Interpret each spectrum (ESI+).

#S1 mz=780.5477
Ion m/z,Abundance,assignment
146.9816,1.00,C2H5NaO4P+
184.0730,0.19,
465.2369,0.06,C23H39NaO6P+
575.5024,0.48,
597.4841,0.87,
721.4766,0.21,C39H71NaO8P+ loss of C3H9N
780.5507,0.06,C42H80NNaO8P+ precursor
C42H80NNaO8P+; most likely C42H80NO8P as [M+Na]+. No structure assigned. It comes off at 1151 s.

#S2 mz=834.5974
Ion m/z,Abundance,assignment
184.0869,1.00,C13H12O+•
650.6418,0.05,
773.7417,0.05,
774.6848,0.45,
775.6428,0.24,
Tentative composition C48H85NO8P+. Likely class: Glycerophospholipids. This scan alone may not settle the call. It comes off at 1213 s.

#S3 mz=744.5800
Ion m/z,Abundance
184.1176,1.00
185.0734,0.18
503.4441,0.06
Tentative composition C42H81NO7P+. What was isolated is the M+2 isotope of that ion. It comes off at 1201 s.

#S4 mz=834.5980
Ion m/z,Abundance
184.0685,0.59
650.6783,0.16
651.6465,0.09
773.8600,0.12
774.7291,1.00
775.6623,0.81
Tentative composition C48H85NO8P+. Much of the strong signal is not assigned to this ion. It comes off at 1191 s.

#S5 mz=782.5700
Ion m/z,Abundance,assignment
146.9816,0.22,C2H5NaO4P+
184.0731,1.00,
576.5060,0.09,
597.4838,0.04,
598.4883,0.29,
599.4913,0.08,
722.4811,0.19,
723.4845,0.06,
782.5617,0.06,C42H82NNaO8P+ precursor
Tentative composition C42H82NNaO8P+. It comes off at 1147 s.

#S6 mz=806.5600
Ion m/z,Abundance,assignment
146.9816,0.42,C2H5NaO4P+
184.0730,0.06,
601.5179,0.24,
623.5000,1.00,
747.4919,0.55,C41H73NaO8P+ loss of C3H9N
806.5660,0.32,C44H82NNaO8P+ precursor
A weak lead: PC 36:3, C44H82NO8P, [M+Na]+. This scan alone may not settle the call. It comes off at 1184 s.

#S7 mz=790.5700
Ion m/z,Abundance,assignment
146.9817,0.19,C2H5NaO4P+
585.5233,0.17,
607.5057,0.43,
608.5091,0.05,
731.4976,1.00,C41H73NaO7P+ loss of C3H9N
732.5018,0.13,
790.5717,0.15,C44H82NNaO7P+ precursor
C44H82NNaO7P+; most likely C44H82NO7P as [M+Na]+. No structure assigned. It comes off at 1202 s.

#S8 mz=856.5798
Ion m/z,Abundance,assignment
146.9816,0.33,C2H5NaO4P+
651.5339,0.19,
673.5156,1.00,
797.5087,0.16,C45H75NaO8P+ loss of C3H9N
A weak lead: PC 40:6, C48H84NO8P, [M+Na]+. It comes off at 1219 s.

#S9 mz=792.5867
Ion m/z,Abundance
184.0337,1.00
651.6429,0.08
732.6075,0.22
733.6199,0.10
Tentative composition C46H83NO7P+. Much of the strong signal is not assigned to this ion. It comes off at 1173 s.

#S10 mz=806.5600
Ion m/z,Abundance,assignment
146.9817,0.52,C2H5NaO4P+
184.0732,0.11,
601.5184,0.28,
623.5007,1.00,
747.4927,0.57,C41H73NaO8P+ loss of C3H9N
806.5669,0.34,C44H82NNaO8P+ precursor
Tentative composition C44H82NNaO8P+. This scan alone may not settle the call. It comes off at 1161 s.

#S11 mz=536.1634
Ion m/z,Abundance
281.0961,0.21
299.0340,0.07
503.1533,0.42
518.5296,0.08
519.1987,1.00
Reads as siloxane background ion. This scan alone may not settle the call. It comes off at 1122 s.

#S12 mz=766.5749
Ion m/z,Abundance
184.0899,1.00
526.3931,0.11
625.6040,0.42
Tentative composition C44H81NO7P+. This scan alone may not settle the call. It comes off at 1180 s.

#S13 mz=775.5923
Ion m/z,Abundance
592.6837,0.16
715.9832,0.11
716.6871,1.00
Tentative composition C42H84N2O8P+. Much of the strong signal is not assigned to this ion. It comes off at 1168 s.

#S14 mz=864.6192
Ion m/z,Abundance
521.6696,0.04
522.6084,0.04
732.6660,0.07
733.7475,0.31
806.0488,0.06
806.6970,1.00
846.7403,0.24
Tentative composition C46H88NO13+. What was isolated is the M+2 isotope of that ion. It comes off at 1107 s.

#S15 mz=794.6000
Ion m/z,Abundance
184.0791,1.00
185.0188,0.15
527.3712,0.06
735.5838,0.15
Tentative composition C46H85NO7P+. This scan alone may not settle the call. Much of the strong signal is not assigned to this ion. It comes off at 1193 s.

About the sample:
Instrument: LTQ Velos ETD
Preparation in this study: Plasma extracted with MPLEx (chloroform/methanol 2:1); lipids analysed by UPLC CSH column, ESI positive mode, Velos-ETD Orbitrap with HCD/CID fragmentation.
Method: LC-MS/MS lipidomics, positive mode
Run type: pooled QC
Project: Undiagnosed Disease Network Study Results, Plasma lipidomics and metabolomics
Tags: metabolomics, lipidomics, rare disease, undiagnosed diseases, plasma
